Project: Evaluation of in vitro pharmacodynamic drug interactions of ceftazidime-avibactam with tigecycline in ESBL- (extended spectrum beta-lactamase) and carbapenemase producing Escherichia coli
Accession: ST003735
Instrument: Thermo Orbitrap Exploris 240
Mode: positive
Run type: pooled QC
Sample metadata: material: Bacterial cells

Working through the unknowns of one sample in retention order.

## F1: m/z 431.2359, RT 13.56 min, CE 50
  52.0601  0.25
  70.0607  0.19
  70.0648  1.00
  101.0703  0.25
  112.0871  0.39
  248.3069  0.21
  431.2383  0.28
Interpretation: By mass alone: 112.0871 C5H10N3+, 70.0648 C4H8N+.

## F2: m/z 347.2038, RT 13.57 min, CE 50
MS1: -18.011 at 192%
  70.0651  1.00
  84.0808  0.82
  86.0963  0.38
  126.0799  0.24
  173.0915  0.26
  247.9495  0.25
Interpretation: Likely formula C13H26N6O5 ([M+H]+, ion C13H27N6O5+). A better scan would help confirm this. Estimated probability 0.78.
Assigned peaks: 70.0651 C4H8N+; 84.0808 C5H10N+; 86.0963 C5H12N+; 173.0915 C7H13N2O3+

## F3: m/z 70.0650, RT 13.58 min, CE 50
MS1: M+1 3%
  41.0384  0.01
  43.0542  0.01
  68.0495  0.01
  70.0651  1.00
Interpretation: Composition C4H8N+; not identified further. Estimated probability 0.99.
Assigned peaks: 41.0384 C3H5+ loss of CH3N; 43.0542 C3H7+ loss of HCN; 70.0651 C4H8N+ (precursor)
